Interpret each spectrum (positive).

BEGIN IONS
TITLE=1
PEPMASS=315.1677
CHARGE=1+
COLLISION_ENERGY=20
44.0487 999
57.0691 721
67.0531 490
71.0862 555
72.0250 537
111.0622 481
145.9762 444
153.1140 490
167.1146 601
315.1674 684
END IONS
Low-mass fragments fit 57.0691 C4H9+, 44.0487 C2H6N+. Formula: undetermined. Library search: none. Elutes at 12.1 min.

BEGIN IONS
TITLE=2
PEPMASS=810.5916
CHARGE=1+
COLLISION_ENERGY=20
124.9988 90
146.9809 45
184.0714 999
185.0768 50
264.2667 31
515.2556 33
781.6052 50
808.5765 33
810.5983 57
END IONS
C46H85NO8P+; most likely C46H84NO8P as [M+H]+. No structure assigned. Confidence 0.93. Elutes at 12.1 min.
Annotated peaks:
  810.5983 C46H85NO8P+ precursor
  184.0714 C5H15NO4P+
  124.9988 C2H6O4P+

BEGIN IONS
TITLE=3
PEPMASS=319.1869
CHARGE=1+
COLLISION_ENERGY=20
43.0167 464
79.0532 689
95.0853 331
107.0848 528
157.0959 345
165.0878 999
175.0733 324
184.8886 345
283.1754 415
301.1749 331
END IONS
Ion formula probably C19H27O4+. Some main peaks are unassigned, so the spectrum may be mixed. Elutes at 12.1 min.

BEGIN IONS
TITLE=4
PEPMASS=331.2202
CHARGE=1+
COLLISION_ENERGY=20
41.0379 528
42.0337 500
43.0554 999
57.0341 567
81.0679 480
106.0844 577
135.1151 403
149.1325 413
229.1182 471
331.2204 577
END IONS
Low-mass fragments fit 42.0337 C2H4N+, 41.0379 C3H5+. Formula: undetermined. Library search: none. Elutes at 12.1 min.

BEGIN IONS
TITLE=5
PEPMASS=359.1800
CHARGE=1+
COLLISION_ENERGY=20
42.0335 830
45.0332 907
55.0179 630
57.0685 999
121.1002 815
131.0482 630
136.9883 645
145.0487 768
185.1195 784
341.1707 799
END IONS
Losses from the precursor: H2O to 341.1707. Low-mass fragments fit 145.0487 C6H9O4+, 121.1002 C9H13+, 55.0179 C3H3O+, 45.0332 C2H5O+, 42.0335 C2H4N+. Formula: undetermined. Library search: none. Elutes at 12.1 min.

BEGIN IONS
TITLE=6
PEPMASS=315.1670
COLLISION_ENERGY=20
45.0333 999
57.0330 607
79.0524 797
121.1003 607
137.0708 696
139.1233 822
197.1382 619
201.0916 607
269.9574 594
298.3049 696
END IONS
Low-mass fragments fit 121.1003 C9H13+, 57.0330 C3H5O+, 45.0333 C2H5O+. Formula: undetermined. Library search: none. Elutes at 12.1 min.

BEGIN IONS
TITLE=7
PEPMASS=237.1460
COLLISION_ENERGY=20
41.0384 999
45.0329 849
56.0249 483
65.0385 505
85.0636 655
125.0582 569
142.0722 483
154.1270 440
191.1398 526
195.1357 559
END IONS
Ion formula probably C14H21O3+. Confidence 0.84. Elutes at 12.1 min.
Candidates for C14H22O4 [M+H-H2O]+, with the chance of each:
  merulin A, CC1(C)CCC(=O)C2(C)OOC3CC12CCC3O: 0.11
  something else: 0.89
Annotated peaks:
  195.1357 C12H19O2+ (loss of C2H2O)
  125.0582 C7H9O2+
  85.0636 C5H9O+
  65.0385 C5H5+
  45.0329 C2H5O+
  41.0384 C3H5+

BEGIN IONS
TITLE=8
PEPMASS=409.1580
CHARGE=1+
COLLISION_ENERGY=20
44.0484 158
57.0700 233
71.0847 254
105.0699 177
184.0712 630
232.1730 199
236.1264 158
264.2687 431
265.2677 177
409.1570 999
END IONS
Low-mass fragments fit 71.0847 C5H11+, 57.0700 C4H9+. Formula: undetermined. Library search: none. Elutes at 12.1 min.

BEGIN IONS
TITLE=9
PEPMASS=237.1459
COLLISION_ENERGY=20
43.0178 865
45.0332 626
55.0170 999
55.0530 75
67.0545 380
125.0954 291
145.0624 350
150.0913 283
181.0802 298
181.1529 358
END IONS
Ion formula C14H21O3+; adduct and structure open. A better scan would help confirm this. Confidence 0.91. Elutes at 12.1 min.
Candidates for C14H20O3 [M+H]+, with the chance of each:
  10-methoxy-11-methyldodeca-2,4,6,10-tetraenoic acid, COC(CCC=CC=CC=CC(=O)O)=C(C)C: 0.10
  something else: 0.90
Annotated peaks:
  125.0954 C8H13O+
  67.0545 C5H7+
  55.0530 C4H7+
  55.0170 C3H3O+
  45.0332 C2H5O+
  43.0178 C2H3O+

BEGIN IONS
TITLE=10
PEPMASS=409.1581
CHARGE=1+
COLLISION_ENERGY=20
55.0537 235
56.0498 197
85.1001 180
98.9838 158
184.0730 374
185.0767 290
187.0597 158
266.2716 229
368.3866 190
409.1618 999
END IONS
Low-mass fragments fit 85.1001 C6H13+, 55.0537 C4H7+. Formula: undetermined. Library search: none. Elutes at 12.1 min.

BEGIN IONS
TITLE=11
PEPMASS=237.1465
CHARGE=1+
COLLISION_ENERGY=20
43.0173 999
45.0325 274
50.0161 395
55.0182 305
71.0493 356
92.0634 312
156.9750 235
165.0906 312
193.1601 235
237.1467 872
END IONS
Ion formula probably C14H21O3+. Confidence 0.73. Elutes at 12.1 min.
Annotated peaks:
  237.1467 C14H21O3+ precursor
  165.0906 C10H13O2+ (loss of C4H8O)
  71.0493 C4H7O+
  55.0182 C3H3O+
  45.0325 C2H5O+
  43.0173 C2H3O+

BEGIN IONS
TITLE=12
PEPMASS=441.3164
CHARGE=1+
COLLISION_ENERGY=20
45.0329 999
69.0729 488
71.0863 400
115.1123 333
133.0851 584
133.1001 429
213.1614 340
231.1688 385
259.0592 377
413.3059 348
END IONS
Low-mass fragments fit 133.1001 C10H13+, 133.0851 C6H13O3+, 45.0329 C2H5O+. Formula: undetermined. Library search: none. Elutes at 12.1 min.

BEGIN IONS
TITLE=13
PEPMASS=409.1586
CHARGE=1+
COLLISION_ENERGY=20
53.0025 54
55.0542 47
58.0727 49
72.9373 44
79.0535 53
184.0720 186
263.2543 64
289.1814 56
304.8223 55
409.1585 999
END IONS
Low-mass fragments fit 79.0535 C6H7+, 55.0542 C4H7+. Formula: undetermined. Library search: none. Elutes at 12.1 min.

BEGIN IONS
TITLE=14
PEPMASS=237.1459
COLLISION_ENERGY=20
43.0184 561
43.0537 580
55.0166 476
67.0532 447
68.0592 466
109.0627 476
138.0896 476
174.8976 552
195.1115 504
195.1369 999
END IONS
Ion formula C14H21O3+; adduct and structure open. A better scan would help confirm this. Elutes at 12.1 min.

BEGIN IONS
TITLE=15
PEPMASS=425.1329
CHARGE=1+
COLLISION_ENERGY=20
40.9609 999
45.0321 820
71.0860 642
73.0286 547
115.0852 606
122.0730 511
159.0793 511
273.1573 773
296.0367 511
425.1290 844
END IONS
Formula: undetermined. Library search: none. Elutes at 12.1 min.

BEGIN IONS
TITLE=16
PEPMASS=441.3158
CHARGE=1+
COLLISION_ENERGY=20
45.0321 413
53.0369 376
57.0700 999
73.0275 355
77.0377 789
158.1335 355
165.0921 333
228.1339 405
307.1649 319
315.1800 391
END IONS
Low-mass fragments fit 77.0377 C6H5+, 73.0275 C3H5O2+. Formula: undetermined. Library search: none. Elutes at 12.1 min.

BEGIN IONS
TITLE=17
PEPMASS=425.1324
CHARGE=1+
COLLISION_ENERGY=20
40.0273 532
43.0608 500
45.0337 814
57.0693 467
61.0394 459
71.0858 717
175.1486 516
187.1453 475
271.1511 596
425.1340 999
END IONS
Low-mass fragments fit 57.0693 C4H9+. Formula: undetermined. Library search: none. Elutes at 12.1 min.

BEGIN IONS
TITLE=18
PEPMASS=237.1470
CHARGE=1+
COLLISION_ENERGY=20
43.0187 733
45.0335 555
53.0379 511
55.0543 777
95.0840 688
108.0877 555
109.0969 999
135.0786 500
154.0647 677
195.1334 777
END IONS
Ion formula C14H21O3+; adduct and structure open. A better scan would help confirm this. Elutes at 12.1 min.

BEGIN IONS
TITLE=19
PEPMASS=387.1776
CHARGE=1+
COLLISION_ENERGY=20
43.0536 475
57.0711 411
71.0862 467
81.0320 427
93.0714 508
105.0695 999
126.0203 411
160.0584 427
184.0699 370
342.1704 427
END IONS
Low-mass fragments fit 105.0695 C8H9+, 43.0536 C3H7+. Formula: undetermined. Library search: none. Elutes at 12.1 min.

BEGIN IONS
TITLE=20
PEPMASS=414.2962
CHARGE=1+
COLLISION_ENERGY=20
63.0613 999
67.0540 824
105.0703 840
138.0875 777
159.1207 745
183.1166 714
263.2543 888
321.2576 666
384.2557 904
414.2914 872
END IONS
Low-mass fragments fit 67.0540 C5H7+. Formula: undetermined. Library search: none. Elutes at 12.1 min.

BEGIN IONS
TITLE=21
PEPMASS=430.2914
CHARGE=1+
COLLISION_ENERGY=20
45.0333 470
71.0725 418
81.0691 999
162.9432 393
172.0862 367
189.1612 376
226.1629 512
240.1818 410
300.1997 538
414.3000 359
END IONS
Ion formula probably C26H40NO4+. A better scan would help confirm this. Elutes at 12.1 min.

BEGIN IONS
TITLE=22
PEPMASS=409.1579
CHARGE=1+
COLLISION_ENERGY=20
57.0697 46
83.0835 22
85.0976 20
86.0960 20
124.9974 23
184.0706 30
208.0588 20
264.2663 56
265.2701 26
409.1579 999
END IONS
Low-mass fragments fit 86.0960 C5H12N+, 57.0697 C4H9+. Formula: undetermined. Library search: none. Elutes at 12.1 min.

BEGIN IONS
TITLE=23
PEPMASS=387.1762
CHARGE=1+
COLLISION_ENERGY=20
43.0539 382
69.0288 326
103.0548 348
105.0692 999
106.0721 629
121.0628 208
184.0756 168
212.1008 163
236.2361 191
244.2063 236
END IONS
Ion formula C22H27O6+; adduct and structure open. A better scan would help confirm this. Some main peaks are unassigned, so the spectrum may be mixed. Elutes at 12.1 min.

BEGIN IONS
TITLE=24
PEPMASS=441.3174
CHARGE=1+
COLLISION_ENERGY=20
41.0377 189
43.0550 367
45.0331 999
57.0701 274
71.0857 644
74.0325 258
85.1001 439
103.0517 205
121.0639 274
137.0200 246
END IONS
Ion formula probably C25H45O6+. This spectrum alone may not be enough to confirm it. Elutes at 12.1 min.

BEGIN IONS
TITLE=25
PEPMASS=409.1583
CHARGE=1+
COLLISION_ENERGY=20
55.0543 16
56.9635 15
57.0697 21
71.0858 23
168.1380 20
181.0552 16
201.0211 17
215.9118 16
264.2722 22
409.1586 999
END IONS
Ion formula probably C22H26NaO6+. Elutes at 12.1 min.

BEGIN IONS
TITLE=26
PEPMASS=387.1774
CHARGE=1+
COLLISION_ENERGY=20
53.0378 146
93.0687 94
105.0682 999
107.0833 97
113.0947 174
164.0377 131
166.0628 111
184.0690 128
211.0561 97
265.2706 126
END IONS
C22H27O6+; most likely C22H26O6 as [M+H]+. No structure assigned. A better scan would help confirm this. Confidence 0.85. Elutes at 12.1 min.
Candidates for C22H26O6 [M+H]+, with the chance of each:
  Cc1ccc(C2OC3COC(c4ccc(C)cc4)OC3C(C(O)CO)O2)cc1: 0.46
  Cc1ccc(C2OCC(C3OC(c4ccc(C)cc4)OC3C(O)CO)O2)cc1: 0.05
  Cc1ccc(C2OCC(C(O)C(O)C3COC(c4ccc(C)cc4)O3)O2)cc1: 0.03
  something else: 0.46
Annotated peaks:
  113.0947 C7H13O+
  105.0682 C8H9+
  93.0687 C7H9+
  53.0378 C4H5+

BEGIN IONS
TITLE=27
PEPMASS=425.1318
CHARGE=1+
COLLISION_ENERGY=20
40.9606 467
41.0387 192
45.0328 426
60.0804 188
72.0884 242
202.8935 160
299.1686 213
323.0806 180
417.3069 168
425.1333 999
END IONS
Ion formula probably C22H26KO6+. Another ion of the same compound would help confirm this. Elutes at 12.2 min.

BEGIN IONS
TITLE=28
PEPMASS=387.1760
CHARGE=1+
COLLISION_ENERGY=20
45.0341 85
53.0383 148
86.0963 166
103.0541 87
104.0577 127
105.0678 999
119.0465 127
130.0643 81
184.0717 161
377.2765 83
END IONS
Low-mass fragments fit 130.0643 C9H8N+, 86.0963 C5H12N+, 53.0383 C4H5+. Formula: undetermined. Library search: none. Elutes at 12.2 min.

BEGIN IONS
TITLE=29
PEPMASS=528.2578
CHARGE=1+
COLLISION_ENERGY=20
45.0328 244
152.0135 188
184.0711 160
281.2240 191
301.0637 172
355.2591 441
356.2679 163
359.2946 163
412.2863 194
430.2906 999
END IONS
Ion formula probably C26H42NO8S+. Confidence 0.57. Elutes at 12.2 min.
Annotated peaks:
  430.2906 C26H40NO4+ (loss of H2O4S)
  412.2863 C23H42NO3S+
  356.2679 C24H36O2+•
  281.2240 C21H29+
  184.0711 C9H12O4+•
  45.0328 C2H5O+

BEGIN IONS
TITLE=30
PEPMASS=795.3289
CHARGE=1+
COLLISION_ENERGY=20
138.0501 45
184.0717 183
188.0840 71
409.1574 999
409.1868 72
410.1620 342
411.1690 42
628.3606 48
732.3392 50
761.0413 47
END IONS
Ion formula probably C44H52NaO12+. Another ion of the same compound would help confirm this. Elutes at 12.2 min.

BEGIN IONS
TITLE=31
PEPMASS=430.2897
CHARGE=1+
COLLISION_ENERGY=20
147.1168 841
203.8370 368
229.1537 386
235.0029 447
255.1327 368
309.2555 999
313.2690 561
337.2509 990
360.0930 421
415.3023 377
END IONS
Ion formula probably C26H40NO4+. A better scan would help confirm this. Elutes at 12.2 min.

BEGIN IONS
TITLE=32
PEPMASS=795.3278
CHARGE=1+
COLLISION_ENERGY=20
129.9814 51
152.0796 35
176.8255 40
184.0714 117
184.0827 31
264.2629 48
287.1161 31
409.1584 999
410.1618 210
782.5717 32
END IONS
Tentatively Cc1ccc(C2OC3COC(c4ccc(C)cc4)OC3C(C(O)CO)O2)cc1 (C22H26O6, [2M+Na]+). Another ion of the same compound would help confirm this. Confidence 0.55. Elutes at 12.2 min.
Annotated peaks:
  409.1584 C22H26NaO6+
  184.0714 C9H12O4+•

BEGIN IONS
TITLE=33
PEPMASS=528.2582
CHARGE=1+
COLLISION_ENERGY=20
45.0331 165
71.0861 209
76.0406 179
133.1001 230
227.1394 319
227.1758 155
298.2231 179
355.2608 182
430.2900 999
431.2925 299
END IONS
Low-mass fragments fit 133.1001 C10H13+, 45.0331 C2H5O+. Formula: undetermined. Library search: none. Elutes at 12.2 min.

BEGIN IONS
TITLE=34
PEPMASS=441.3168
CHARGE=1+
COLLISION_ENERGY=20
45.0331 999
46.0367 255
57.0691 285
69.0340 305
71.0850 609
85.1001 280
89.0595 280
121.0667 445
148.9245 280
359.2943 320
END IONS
Ion formula probably C25H45O6+. This spectrum alone may not be enough to confirm it. Elutes at 12.2 min.

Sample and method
Sample origin: Homo sapiens
Instrument: Bruker TIMS tof MS
Preparation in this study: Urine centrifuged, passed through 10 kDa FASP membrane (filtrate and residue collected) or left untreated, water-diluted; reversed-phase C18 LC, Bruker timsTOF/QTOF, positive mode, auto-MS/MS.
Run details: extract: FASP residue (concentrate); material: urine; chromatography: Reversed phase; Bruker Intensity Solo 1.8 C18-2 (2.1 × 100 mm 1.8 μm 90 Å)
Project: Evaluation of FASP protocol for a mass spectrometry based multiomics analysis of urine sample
